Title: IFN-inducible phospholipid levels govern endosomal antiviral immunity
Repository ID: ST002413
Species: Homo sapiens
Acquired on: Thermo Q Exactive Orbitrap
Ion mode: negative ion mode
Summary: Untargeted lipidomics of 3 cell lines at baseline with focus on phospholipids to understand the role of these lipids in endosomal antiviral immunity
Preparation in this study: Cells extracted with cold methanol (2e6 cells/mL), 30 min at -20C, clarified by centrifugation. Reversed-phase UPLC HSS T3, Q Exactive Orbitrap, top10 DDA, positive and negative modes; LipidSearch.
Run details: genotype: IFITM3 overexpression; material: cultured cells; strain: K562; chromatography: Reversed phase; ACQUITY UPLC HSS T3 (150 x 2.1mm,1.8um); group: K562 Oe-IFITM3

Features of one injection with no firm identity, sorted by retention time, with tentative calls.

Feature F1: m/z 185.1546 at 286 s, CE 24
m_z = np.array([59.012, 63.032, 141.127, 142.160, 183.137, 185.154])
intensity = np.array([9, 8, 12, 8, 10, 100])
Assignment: Ion C11H21O2-, likely [M-H]- of C11H22O2; structure open. The spectrum may be mixed.

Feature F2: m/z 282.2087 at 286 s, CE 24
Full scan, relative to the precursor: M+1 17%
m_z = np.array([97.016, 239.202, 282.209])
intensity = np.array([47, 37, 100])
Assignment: Tentative composition C16H28NO3-.

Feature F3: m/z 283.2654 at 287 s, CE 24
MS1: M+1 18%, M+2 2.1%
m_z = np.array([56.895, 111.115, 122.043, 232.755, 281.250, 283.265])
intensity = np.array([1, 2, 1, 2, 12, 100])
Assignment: Ion C18H35O2-, likely [M-H]- of C18H36O2; structure open.

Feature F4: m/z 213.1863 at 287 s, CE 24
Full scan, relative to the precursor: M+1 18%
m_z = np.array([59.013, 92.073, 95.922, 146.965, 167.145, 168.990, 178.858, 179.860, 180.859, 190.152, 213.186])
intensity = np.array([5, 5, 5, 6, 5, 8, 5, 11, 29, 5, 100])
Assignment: Tentative composition C13H25O2-. A better scan would help confirm this.

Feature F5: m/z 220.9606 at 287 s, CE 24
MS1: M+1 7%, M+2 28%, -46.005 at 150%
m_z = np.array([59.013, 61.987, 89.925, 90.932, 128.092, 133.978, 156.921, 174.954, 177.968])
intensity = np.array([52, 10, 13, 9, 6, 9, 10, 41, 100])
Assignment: Reads as inorganic or metal-containing ion.

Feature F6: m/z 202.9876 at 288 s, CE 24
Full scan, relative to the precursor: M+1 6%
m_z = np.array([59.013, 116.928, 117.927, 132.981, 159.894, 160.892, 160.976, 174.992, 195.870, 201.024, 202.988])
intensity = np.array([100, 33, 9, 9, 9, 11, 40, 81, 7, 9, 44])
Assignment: Mass differences fit CO to 174.992, C2H2O to 160.976. Formula candidates: C3H9O6P2- (score 0.60, explains 52%). If right, neutral C3H10O6P2, [M-H]-. Assuming C3H9O6P2-: main product ions: 174.992 C2H9O5P2-, 160.976 CH7O5P2-, 59.013 C2H3O2-.

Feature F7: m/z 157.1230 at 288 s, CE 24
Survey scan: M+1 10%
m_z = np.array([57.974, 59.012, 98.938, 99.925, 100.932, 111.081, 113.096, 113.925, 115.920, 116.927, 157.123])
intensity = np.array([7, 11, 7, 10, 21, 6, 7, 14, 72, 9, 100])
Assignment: Tentative composition C9H17O2-.

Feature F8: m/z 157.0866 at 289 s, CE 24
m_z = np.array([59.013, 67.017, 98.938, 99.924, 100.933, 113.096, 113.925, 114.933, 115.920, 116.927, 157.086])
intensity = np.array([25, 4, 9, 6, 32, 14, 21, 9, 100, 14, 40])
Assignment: Unassigned. The spectrum may be mixed.

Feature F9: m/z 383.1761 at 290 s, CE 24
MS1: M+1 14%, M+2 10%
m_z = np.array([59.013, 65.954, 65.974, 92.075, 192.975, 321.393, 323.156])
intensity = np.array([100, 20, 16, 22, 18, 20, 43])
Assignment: Mass differences fit C2H4O2 to 323.156.

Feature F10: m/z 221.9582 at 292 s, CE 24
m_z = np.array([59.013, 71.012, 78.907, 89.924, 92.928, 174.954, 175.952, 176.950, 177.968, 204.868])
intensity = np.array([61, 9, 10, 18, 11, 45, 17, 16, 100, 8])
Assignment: Reads as inorganic or metal-containing ion.

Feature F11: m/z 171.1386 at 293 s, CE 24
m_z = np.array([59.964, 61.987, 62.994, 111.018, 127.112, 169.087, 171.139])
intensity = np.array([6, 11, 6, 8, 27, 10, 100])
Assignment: Tentative composition C10H19O2-. A better scan would help confirm this. The spectrum may be mixed.

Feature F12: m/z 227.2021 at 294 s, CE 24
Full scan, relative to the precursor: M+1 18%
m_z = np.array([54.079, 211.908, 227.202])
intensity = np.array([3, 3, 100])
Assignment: Ion formula C14H27O2-; adduct and structure open. A better scan would help confirm this.

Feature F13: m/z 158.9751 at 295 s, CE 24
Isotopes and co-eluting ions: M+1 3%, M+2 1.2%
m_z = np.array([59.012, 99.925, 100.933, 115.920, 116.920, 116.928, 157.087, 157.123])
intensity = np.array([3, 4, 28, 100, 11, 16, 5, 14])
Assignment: Reads as inorganic or metal-containing ion.

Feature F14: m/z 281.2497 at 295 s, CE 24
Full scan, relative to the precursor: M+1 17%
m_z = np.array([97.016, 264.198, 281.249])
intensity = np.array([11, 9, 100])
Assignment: Tentative composition C18H33O2-. A better scan would help confirm this.

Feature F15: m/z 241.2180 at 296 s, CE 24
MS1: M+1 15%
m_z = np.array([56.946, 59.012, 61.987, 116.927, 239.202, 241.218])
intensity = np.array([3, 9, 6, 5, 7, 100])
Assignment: Tentative composition C15H29O2-.

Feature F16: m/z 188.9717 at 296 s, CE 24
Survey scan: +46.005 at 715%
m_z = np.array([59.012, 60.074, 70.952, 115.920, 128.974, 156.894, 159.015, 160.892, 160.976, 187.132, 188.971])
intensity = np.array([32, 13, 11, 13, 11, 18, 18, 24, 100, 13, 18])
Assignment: Mass differences fit CO to 160.976.

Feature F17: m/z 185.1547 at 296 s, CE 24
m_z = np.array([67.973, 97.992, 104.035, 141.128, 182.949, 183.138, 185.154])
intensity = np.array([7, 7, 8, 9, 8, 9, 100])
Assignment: Tentative composition C11H21O2-. The spectrum may be mixed.

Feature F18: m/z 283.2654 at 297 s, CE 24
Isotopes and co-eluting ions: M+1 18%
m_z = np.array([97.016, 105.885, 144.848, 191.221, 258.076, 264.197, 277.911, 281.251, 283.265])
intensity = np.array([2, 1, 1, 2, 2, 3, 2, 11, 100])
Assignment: Ion C18H35O2-, likely [M-H]- of C18H36O2; structure open.

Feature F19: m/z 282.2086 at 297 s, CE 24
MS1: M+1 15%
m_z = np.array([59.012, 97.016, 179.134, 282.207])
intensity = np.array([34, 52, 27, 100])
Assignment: Tentative composition C16H28NO3-. A better scan would help confirm this.
